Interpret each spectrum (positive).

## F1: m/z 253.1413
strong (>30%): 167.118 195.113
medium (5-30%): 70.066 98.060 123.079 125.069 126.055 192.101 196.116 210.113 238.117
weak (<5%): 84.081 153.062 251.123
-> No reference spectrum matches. No formula scored well. Low-mass fragments fit 70.066 C4H8N+. RT 29 s.

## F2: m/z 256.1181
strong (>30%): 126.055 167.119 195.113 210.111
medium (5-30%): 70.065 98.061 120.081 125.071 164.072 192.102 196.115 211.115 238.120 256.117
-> Ion formula probably C12H18NO5+. Much of the strong signal is not assigned to this ion. RT 30 s.

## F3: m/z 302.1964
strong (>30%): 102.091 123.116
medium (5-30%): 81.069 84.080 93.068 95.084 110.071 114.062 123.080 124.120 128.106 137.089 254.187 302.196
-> [M+H]+ of C15H27NO5; best candidate, uncertain: CC1(C)CC(OC(=O)CCC(=O)O)CC(C)(C)N1CCO. RT 40 s.
Peak formulas, by exact mass: 81.069 = C6H9+ | 84.080 = C5H10N+ | 95.084 = C7H11+ | 102.091 = C5H12NO+ | 123.080 = C8H11O+ | 123.116 = C9H15+ | 128.106 = C7H14NO+ | 302.196 = precursor
Ranked candidates for C15H27NO5 [M+H]+: CC1(C)CC(OC(=O)CCC(=O)O)CC(C)(C)N1CCO (60%) | CC1(C)CC(O)CC(C)(C)N1CCOC(=O)CCC(=O)O (5%) | CCON1C(C)(C)CC(OC(=O)CCC(=O)O)CC1(C)C (4%) | CC(O)N1C(C)(C)CC(OC(=O)CCC(=O)O)CC1(C)C (3%) | none of these (28%)

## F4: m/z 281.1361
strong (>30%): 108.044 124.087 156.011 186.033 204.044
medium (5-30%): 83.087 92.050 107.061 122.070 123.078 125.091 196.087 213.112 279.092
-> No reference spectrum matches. No formula scored well. Low-mass fragments fit 92.050 C6H6N+, 83.087 C6H11+. RT 166 s.

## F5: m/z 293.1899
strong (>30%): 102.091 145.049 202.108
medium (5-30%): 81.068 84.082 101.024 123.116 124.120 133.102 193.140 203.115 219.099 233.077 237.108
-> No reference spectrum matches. No formula scored well. Low-mass fragments fit 133.102 C10H13+, 84.082 C5H10N+. Possible markers: 84.082 (lysine or pipecolate immonium). RT 182 s.

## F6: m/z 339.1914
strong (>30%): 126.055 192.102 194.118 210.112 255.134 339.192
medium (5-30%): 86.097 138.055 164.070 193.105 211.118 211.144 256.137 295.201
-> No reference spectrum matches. Tentative formulas, best first: C17H27N2O5+, score 0.69. If right, neutral C17H26N2O5, [M+H]+. If C17H27N2O5+: fragments: 295.201 C16H27N2O3+, 255.134 C12H19N2O4+, 211.144 C11H19N2O2+, 210.112 C11H16NO3+, 194.118 C11H16NO2+, 192.102 C11H14NO2+, 164.070 C9H10NO2+, 138.055 C7H8NO2+, 126.055 C6H8NO2+, 86.097 C5H12N+. RT 194 s.

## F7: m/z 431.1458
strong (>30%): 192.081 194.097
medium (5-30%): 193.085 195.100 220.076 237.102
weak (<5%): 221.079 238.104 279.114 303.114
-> Tentatively NC(=O)N1c2ccccc2CC(OC2OC(C(=O)O)C(O)C(O)C2O)c2ccccc21 or a related isomer (C21H22N2O8, [M+H]+). This scan alone may not settle the call. RT 213 s.
Peak formulas, by exact mass: 192.081 = C14H10N+ | 194.097 = C14H12N+ | 220.076 = C15H10NO+ | 237.102 = C15H13N2O+
Ranked candidates for C21H22N2O8 [M+H]+: NC(=O)N1c2ccccc2CC(OC2OC(C(=O)O)C(O)C(O)C2O)c2ccccc21 (58%) | none of these (42%)

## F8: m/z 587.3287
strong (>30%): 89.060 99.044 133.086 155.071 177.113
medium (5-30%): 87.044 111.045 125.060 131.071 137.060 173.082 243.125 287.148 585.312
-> Likely formula C26H50O14 ([M+H]+, ion C26H51O14+). RT 217 s.
Peak formulas, by exact mass: 87.044 = C4H7O2+ | 89.060 = C4H9O2+ | 99.044 = C5H7O2+ | 111.045 = C6H7O2+ | 125.060 = C7H9O2+ | 131.071 = C6H11O3+ | 133.086 = C6H13O3+ | 137.060 = C8H9O2+ | 155.071 = C8H11O3+ | 173.082 = C8H13O4+ | 177.113 = C8H17O4+ | 243.125 = C12H19O5+ | 287.148 = C14H23O6+

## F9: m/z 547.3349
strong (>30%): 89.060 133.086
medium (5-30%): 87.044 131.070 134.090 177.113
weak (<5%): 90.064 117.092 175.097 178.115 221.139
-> [M+H]+ of C24H50O13, probably dodecaethylene glycol, OCCOCCOCCOCCOCCOCCOCCOCCOCCOCCOCCOCCO. Likely class: Organooxygen compounds. RT 219 s.
Peak formulas, by exact mass: 87.044 = C4H7O2+ | 89.060 = C4H9O2+ (piece *CCOCCO) | 131.070 = C6H11O3+ | 133.086 = C6H13O3+ (piece *CCOCCOCCO) | 177.113 = C8H17O4+ (piece *CCOCCOCCOCCO)
Ranked candidates for C24H50O13 [M+H]+: dodecaethylene glycol, OCCOCCOCCOCCOCCOCCOCCOCCOCCOCCOCCOCCO (83%) | none of these (17%)

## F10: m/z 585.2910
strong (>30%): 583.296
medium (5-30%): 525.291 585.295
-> Ion formula probably C24H50KO13+. Another ion of the same compound would help confirm this. Much of the strong signal is not assigned to this ion. RT 221 s.

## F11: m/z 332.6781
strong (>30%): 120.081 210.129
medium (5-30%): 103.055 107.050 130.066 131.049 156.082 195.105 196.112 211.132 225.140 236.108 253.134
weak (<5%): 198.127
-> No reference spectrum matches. No formula scored well. Low-mass fragments fit 130.066 C9H8N+, 120.081 C8H10N+, 103.055 C8H7+. Possible markers: 120.081 (phenylalanine immonium). RT 222 s.

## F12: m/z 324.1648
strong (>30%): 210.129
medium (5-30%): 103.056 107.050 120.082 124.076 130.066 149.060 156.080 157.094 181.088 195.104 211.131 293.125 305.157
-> Ion formula probably C16H23N2O5+. The selected precursor is its M+1 isotope peak. RT 222 s.

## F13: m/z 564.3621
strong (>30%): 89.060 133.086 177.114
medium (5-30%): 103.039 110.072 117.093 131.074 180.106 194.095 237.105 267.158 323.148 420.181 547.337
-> [M+NH4]+ of C24H50O13, probably dodecaethylene glycol, OCCOCCOCCOCCOCCOCCOCCOCCOCCOCCOCCOCCO. RT 223 s.
Peak formulas, by exact mass: 89.060 = C4H9O2+ (piece *CCOCCO) | 103.039 = C4H7O3+ | 133.086 = C6H13O3+ (piece *CCOCCOCCO) | 177.114 = C8H17O4+ (piece *CCOCCOCCOCCO) | 194.095 = C14H12N+ | 267.158 = C15H23O4+ | 547.337 = C24H51O13+ loss of NH3
Ranked candidates for C24H50O13 [M+NH4]+: dodecaethylene glycol, OCCOCCOCCOCCOCCOCCOCCOCCOCCOCCOCCOCCO (78%) | none of these (22%)

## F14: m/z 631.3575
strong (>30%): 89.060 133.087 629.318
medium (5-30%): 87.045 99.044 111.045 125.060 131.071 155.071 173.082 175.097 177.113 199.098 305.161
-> Likely formula C28H54O15 ([M+H]+, ion C28H55O15+). RT 223 s.
Peak formulas, by exact mass: 87.045 = C4H7O2+ | 89.060 = C4H9O2+ | 99.044 = C5H7O2+ | 111.045 = C6H7O2+ | 125.060 = C7H9O2+ | 131.071 = C6H11O3+ | 133.087 = C6H13O3+ | 155.071 = C8H11O3+ | 173.082 = C8H13O4+ | 175.097 = C8H15O4+ | 177.113 = C8H17O4+ | 199.098 = C10H15O4+ | 305.161 = C14H25O7+

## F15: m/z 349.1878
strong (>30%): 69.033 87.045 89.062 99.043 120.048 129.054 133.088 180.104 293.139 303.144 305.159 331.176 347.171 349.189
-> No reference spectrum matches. No formula scored well. Mass differences fit H2O to 331.176, C2H6O to 303.144. Low-mass fragments fit 87.045 C4H7O2+. RT 229 s.

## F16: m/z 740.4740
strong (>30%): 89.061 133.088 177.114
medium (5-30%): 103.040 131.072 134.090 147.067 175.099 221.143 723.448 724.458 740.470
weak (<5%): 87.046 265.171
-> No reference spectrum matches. No formula scored well. Mass differences fit NH3 to 723.448. Low-mass fragments fit 89.061 C4H9O2+. Possible markers: 89.061 (polyethylene glycol unit). RT 240 s.

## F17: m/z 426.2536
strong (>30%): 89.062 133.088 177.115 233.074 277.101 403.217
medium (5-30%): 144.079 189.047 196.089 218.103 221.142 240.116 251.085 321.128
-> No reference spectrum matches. No formula scored well. RT 244 s.

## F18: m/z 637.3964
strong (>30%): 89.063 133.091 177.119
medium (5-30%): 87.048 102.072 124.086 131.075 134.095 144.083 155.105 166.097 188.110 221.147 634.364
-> Ion formula probably C33H58NaO10+. The call may need more than this one scan. Much of the strong signal is not assigned to this ion. RT 271 s.

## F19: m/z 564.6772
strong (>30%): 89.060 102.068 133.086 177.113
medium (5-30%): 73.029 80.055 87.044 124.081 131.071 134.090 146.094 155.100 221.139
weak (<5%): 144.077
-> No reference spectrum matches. No formula scored well. Low-mass fragments fit 89.060 C4H9O2+, 87.044 C4H7O2+, 73.029 C3H5O2+. Possible markers: 89.060 (polyethylene glycol unit). RT 286 s.

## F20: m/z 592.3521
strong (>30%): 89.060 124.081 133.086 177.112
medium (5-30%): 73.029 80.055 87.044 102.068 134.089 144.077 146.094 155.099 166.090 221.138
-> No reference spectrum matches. No formula scored well. Low-mass fragments fit 89.060 C4H9O2+, 87.044 C4H7O2+, 73.029 C3H5O2+. Possible markers: 89.060 (polyethylene glycol unit). RT 288 s.

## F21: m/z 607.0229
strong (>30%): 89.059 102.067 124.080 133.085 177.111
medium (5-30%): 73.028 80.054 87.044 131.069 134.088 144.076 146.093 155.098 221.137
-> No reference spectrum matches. No formula scored well. Low-mass fragments fit 144.076 C5H10N3O2+, 89.059 C4H9O2+, 87.044 C4H7O2+, 73.028 C3H5O2+. Possible markers: 89.059 (polyethylene glycol unit). RT 290 s.

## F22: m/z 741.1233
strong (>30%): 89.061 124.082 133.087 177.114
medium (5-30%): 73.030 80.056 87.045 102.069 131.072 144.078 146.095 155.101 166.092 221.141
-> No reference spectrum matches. No formula scored well. Low-mass fragments fit 89.061 C4H9O2+, 87.045 C4H7O2+, 73.030 C3H5O2+. Possible markers: 89.061 (polyethylene glycol unit). RT 300 s.

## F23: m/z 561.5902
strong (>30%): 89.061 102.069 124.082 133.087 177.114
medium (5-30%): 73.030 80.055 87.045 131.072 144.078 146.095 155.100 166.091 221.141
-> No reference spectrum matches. No formula scored well. Low-mass fragments fit 89.061 C4H9O2+, 87.045 C4H7O2+, 73.030 C3H5O2+. Possible markers: 89.061 (polyethylene glycol unit). RT 300 s.

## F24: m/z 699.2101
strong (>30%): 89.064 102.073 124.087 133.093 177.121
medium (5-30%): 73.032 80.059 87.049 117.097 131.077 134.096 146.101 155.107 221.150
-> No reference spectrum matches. No formula scored well. RT 309 s.

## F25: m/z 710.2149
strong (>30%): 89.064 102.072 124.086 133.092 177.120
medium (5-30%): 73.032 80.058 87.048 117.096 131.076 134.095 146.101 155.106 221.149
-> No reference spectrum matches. No formula scored well. RT 311 s.

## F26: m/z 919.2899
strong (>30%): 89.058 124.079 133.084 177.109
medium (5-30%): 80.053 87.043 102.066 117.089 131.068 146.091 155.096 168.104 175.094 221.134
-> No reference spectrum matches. No formula scored well. Low-mass fragments fit 146.091 C5H12N3O2+, 89.058 C4H9O2+, 87.043 C4H7O2+. Possible markers: 89.058 (polyethylene glycol unit). RT 320 s.

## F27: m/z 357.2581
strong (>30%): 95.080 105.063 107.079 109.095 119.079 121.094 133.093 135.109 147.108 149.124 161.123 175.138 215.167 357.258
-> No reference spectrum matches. No formula scored well. RT 328 s.

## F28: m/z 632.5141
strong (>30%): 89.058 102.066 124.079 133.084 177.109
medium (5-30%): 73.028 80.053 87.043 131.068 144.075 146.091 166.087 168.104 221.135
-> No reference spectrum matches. No formula scored well. Low-mass fragments fit 89.058 C4H9O2+, 87.043 C4H7O2+, 73.028 C3H5O2+. Possible markers: 89.058 (polyethylene glycol unit). RT 332 s.

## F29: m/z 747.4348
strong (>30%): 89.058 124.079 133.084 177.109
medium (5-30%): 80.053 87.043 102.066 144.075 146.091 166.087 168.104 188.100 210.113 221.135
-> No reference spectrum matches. No formula scored well. Low-mass fragments fit 146.091 C5H12N3O2+, 89.058 C4H9O2+, 87.043 C4H7O2+. Possible markers: 89.058 (polyethylene glycol unit). RT 332 s.

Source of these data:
Species: Homo sapiens
Mass spectrometer: maXis
Extract: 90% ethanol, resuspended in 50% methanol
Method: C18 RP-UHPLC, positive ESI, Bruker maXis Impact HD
Material: feces (swab extract)
Data set: feeding study
Tags: human, fecal, swab wash test
